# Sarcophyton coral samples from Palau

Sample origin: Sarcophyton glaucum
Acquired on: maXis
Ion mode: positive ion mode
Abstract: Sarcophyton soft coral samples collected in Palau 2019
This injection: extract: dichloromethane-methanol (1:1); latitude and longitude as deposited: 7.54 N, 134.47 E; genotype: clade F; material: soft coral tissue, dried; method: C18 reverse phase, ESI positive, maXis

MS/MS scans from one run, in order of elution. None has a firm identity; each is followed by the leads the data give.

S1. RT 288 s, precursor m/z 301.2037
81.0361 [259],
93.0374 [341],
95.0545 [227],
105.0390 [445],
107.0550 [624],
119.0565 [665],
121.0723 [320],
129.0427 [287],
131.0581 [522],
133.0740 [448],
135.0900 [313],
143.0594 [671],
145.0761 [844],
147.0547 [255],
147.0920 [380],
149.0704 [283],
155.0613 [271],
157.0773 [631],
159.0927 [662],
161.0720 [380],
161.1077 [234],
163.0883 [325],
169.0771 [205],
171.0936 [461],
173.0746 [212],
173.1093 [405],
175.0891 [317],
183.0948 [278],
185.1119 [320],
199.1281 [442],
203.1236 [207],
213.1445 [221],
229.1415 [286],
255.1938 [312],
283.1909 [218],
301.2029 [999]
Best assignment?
Fragments with one fitting formula: 161.1077 C10H13N2+, 147.0920 C9H11N2+, 145.0761 C9H9N2+. No confident formula. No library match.

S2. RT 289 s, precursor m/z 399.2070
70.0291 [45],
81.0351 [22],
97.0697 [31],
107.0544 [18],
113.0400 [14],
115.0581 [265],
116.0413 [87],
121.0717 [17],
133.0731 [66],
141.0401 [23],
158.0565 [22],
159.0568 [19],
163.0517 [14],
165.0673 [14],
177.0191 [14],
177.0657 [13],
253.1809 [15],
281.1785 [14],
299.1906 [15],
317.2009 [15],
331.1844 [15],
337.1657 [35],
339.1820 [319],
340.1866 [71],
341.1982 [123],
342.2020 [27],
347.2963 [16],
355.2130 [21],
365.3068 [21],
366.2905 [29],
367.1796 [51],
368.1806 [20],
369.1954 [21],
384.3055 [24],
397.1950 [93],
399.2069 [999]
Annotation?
Precursor loses CH4O to 367.1796. Fragments with one fitting formula: 70.0291 C3H4NO+. No confident formula. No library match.

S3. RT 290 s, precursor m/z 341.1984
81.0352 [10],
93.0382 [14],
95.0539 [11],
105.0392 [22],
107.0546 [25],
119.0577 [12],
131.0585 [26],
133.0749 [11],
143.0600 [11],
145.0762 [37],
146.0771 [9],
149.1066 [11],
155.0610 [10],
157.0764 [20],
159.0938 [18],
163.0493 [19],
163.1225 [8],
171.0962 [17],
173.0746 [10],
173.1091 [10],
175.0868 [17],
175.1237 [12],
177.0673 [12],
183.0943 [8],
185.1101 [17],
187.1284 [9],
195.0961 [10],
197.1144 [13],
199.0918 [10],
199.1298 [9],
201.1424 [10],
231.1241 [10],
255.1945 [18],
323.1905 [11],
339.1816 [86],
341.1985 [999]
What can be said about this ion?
Fragments with one fitting formula: 163.1225 C10H15N2+, 157.0764 C10H9N2+, 145.0762 C9H9N2+, 143.0600 C9H7N2+. No confident formula. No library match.

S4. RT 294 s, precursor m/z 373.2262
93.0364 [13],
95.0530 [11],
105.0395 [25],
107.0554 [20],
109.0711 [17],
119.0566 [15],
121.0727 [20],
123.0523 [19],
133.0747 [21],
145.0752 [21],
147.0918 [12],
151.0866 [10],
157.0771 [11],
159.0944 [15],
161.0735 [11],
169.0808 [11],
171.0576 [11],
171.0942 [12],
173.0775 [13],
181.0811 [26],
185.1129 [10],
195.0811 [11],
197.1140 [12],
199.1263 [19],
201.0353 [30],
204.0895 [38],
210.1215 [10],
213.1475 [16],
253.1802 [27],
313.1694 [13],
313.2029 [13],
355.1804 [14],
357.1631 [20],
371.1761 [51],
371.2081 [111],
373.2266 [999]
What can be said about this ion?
Fragments with one fitting formula: 151.0866 C8H11N2O+, 147.0918 C9H11N2+. No confident formula. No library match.

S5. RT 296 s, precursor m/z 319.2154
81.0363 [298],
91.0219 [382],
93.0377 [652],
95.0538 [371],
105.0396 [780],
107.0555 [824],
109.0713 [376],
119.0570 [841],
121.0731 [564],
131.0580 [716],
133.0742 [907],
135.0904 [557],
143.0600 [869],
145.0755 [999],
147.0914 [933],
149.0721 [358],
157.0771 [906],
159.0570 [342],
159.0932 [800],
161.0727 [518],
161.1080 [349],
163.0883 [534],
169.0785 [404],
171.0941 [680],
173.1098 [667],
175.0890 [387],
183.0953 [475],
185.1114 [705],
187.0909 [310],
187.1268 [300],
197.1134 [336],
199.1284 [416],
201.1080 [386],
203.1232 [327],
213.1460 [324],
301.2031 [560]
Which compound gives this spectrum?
Precursor loses H2O to 301.2031. Fragments with one fitting formula: 147.0914 C9H11N2+, 145.0755 C9H9N2+, 143.0600 C9H7N2+. No confident formula. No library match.

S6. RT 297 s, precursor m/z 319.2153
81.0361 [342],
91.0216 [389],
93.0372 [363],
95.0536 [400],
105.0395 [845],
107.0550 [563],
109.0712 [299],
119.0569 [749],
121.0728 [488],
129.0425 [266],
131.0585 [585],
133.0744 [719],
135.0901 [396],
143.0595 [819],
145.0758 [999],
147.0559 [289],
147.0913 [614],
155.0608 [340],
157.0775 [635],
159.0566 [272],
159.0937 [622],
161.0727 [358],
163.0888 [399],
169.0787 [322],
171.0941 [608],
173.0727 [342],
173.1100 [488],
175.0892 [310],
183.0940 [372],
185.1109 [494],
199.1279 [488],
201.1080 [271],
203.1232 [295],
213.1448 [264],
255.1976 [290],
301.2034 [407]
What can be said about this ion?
Precursor loses H2O to 301.2034, CH2O2 + H2O to 255.1976. Fragments with one fitting formula: 155.0608 C10H7N2+, 147.0913 C9H11N2+, 145.0758 C9H9N2+. No confident formula. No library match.

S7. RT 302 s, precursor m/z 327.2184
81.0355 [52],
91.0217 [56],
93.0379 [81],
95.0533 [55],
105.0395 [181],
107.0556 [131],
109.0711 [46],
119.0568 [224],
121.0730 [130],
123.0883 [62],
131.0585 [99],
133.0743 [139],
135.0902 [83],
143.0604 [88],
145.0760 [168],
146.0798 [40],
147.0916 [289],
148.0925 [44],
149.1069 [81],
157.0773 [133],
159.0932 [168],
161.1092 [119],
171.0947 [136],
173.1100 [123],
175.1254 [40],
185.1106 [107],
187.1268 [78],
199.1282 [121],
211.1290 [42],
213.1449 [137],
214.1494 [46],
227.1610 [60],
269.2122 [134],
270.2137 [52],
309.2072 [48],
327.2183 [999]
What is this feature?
Precursor loses H2O to 309.2072. Fragments with one fitting formula: 149.1069 C9H13N2+, 147.0916 C9H11N2+, 145.0760 C9H9N2+, 143.0604 C9H7N2+. No confident formula. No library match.

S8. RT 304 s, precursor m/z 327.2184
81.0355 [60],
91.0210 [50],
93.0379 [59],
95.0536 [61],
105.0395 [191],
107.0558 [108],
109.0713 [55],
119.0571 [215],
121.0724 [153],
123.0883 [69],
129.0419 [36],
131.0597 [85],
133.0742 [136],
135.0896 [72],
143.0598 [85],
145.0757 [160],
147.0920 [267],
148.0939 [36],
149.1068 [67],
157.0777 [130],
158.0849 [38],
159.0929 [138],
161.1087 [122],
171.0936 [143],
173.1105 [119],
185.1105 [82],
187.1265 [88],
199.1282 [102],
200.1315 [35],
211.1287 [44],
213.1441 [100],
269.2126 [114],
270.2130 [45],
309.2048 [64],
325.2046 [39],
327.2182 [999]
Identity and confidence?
Fragments with one fitting formula: 149.1068 C9H13N2+, 147.0920 C9H11N2+, 145.0757 C9H9N2+, 143.0598 C9H7N2+. No confident formula. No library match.

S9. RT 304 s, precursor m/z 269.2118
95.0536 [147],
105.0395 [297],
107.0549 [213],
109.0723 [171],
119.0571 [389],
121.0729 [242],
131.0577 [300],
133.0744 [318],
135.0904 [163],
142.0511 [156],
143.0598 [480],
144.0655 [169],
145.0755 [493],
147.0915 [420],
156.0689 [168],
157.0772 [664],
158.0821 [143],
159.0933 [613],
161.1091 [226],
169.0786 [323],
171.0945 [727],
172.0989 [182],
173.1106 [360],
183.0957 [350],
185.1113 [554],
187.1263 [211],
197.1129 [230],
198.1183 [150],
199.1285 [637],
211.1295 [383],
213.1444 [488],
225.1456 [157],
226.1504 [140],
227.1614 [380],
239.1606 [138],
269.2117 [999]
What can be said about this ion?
No confident formula. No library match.

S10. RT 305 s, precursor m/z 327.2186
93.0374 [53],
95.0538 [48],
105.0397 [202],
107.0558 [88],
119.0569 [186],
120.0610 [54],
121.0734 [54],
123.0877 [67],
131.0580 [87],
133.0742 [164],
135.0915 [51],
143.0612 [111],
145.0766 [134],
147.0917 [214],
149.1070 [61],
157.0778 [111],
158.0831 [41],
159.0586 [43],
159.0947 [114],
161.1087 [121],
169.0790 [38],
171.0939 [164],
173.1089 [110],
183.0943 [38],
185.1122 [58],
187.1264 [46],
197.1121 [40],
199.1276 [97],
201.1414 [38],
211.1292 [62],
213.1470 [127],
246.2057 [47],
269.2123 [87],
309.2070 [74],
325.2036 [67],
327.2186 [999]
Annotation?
Precursor loses H2O to 309.2070. Fragments with one fitting formula: 149.1070 C9H13N2+, 147.0917 C9H11N2+, 145.0766 C9H9N2+, 135.0915 C8H11N2+. No confident formula. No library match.

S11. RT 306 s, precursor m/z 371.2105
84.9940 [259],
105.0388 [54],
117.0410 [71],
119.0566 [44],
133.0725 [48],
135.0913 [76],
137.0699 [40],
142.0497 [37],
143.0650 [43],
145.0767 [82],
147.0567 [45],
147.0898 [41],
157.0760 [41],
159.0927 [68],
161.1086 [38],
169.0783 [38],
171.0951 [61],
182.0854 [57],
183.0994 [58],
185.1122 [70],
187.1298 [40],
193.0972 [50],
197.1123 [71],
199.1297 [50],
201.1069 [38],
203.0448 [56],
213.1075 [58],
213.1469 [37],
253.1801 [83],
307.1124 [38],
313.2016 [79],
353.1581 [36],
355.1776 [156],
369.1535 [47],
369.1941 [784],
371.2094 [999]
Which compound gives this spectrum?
Fragments with one fitting formula: 157.0760 C10H9N2+, 135.0913 C8H11N2+. No confident formula. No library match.

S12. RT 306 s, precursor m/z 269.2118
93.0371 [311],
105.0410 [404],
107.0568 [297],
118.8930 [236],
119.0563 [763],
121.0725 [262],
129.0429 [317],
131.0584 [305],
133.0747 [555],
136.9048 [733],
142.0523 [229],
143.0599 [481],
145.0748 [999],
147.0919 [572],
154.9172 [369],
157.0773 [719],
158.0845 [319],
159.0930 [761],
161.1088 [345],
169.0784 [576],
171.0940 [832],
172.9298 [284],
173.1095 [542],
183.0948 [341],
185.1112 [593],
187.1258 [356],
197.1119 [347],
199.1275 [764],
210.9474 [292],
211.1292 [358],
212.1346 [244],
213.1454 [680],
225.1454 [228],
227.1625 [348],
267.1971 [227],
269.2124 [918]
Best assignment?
No confident formula. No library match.

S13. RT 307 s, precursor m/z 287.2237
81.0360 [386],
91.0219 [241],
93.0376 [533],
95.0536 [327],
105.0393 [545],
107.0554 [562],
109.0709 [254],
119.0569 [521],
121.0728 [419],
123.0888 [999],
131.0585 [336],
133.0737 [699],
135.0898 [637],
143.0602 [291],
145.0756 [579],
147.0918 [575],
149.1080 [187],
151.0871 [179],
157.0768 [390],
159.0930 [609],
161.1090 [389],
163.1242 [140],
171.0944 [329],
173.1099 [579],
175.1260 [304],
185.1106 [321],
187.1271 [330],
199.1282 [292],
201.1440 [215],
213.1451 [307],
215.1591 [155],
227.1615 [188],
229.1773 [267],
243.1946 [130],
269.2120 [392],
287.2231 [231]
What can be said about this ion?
Precursor loses H2O to 269.2120. Fragments with one fitting formula: 147.0918 C9H11N2+, 145.0756 C9H9N2+, 143.0602 C9H7N2+. No confident formula. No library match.

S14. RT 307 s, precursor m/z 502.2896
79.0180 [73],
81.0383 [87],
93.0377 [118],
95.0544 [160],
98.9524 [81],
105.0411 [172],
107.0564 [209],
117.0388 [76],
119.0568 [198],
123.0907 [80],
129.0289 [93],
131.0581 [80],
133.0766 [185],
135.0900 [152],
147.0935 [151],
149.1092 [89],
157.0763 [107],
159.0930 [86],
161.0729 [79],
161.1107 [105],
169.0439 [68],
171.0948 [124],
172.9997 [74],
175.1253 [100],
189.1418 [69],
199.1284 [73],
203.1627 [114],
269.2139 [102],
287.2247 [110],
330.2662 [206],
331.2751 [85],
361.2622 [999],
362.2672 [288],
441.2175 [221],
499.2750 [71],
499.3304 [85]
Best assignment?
Fragments with one fitting formula: 157.0763 C10H9N2+, 133.0766 C8H9N2+, 79.0180 C5H3O+. No confident formula. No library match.

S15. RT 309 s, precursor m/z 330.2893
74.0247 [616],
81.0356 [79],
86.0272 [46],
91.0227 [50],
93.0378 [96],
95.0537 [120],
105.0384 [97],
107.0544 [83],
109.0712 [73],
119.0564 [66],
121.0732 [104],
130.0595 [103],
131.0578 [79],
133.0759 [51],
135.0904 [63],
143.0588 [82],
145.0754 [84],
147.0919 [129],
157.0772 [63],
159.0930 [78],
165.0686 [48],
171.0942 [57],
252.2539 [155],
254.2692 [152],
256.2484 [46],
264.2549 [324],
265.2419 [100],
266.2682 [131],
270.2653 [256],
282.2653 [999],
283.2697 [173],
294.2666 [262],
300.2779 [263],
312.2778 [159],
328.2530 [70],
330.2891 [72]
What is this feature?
Precursor loses H2O to 312.2778, CH2O to 300.2779, 2 H2O to 294.2666. Fragments with one fitting formula: 147.0919 C9H11N2+, 133.0759 C8H9N2+. No confident formula. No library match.

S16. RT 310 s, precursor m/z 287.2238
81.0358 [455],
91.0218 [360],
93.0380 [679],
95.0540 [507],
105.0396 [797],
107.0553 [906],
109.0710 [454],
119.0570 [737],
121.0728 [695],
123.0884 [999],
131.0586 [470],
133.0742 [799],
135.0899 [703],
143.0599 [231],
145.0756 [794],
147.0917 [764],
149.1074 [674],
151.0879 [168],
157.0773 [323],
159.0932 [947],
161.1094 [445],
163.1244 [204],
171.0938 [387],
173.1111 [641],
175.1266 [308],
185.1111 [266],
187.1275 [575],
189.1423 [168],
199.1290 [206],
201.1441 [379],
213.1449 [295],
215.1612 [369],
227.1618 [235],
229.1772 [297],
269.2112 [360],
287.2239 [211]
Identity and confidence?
Fragments with one fitting formula: 149.1074 C9H13N2+, 147.0917 C9H11N2+, 145.0756 C9H9N2+, 143.0599 C9H7N2+. No confident formula. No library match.
